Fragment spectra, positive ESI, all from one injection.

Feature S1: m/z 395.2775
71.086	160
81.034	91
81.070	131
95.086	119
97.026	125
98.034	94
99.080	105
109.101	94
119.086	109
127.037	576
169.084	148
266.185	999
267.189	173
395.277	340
By mass alone: 119.086 C9H11+, 109.101 C8H13+, 99.080 C6H11O+, 95.086 C7H11+, 81.070 C6H9+, 81.034 C5H5O+, 71.086 C5H11+. RT = 295 s

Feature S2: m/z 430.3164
67.055	174	C5H7+
81.034	361	C5H5O+
81.070	191	C6H9+
93.070	123	C7H9+
95.086	117	C7H11+
107.086	148	C8H11+
119.086	999	C9H11+
121.065	175	C8H9O+
131.086	161	C10H11+
133.102	150	C10H13+
135.081	374	C9H11O+
195.138	560	C12H19O2+
235.169	261	C15H23O2+
317.248	164	C21H33O2+
Ion formula probably C23H44NO6+. RT = 296 s

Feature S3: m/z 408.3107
81.070	65	C6H9+
107.086	67	C8H11+
121.101	66	C9H13+
213.164	75	C16H21+
227.180	57
319.242	113	C24H31+
337.253	440	C24H33O+
338.256	112
355.263	999	C24H35O2+
356.267	293
357.279	170
373.274	320	C24H37O3+
374.277	90
408.310	61	precursor
[M+NH4]+ of C24H38O4; a weak lead is 7alpha-hydroxy-3-oxo-5beta-cholan-24-oate, CC(CCC(=O)O)C1CCC2C3C(O)CC4CC(=O)CCC4(C)C3CCC12C or something close to it. RT = 298 s.
Candidates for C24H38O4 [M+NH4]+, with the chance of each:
7alpha-hydroxy-3-oxo-5beta-cholan-24-oate, CC(CCC(=O)O)C1CCC2C3C(O)CC4CC(=O)CCC4(C)C3CCC12C: 0.42
12alpha-hydroxy-3-oxo-5beta-cholan-24-oate, CC(CCC(=O)O)C1CCC2C3CCC4CC(=O)CCC4(C)C3CC(O)C12C: 0.24
3beta-Hydroxy-11-oxo-5beta-cholan-24-oic Acid, CC(CCC(=O)O)C1CCC2C3CCC4CC(O)CCC4(C)C3C(=O)CC12C: 0.06
CC(CCC(=O)O)C1CCC2C3CC(=O)C4CC(O)CCC4(C)C3CCC12C: 0.05
not listed: 0.23

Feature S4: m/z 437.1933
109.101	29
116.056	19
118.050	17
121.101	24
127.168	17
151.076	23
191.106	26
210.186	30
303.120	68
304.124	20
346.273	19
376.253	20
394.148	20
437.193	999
The ion is C24H30NaO6+. This scan alone may not settle the call. RT = 298 s

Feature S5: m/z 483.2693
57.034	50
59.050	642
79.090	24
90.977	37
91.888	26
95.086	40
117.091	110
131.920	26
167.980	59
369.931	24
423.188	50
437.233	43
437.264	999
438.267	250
Precursor loses CH2O2 to 437.264. By mass alone: 117.091 C6H13O2+, 59.050 C3H7O+, 57.034 C3H5O+. RT = 299 s

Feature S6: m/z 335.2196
67.055	137	C5H7+
69.070	75	C5H9+
81.070	149	C6H9+
85.029	85	C4H5O2+
93.070	124	C7H9+
95.086	165	C7H11+
97.065	113	C6H9O+
107.086	77	C8H11+
109.101	77	C8H13+
121.101	98	C9H13+
123.117	77	C9H15+
135.117	88	C10H15+
317.248	72
335.220	999	precursor
C18H32NaO4+; most likely C18H32O4 as [M+Na]+. No structure assigned. RT = 299 s

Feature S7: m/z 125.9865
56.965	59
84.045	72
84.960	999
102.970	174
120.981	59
Likely calcium adduct ion: CaC3H4NO2+. RT = 300 s

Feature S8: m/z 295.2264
57.070	170	C4H9+
69.070	147	C5H9+
71.086	113	C5H11+
81.070	160	C6H9+
83.086	218	C6H11+
90.977	999
95.086	172	C7H11+
109.101	121	C8H13+
121.102	145	C9H13+
137.060	247	C8H9O2+
158.964	354
226.952	126
277.216	181	C18H29O2+
295.227	123	precursor
Ion formula probably C18H31O3+. RT = 300 s
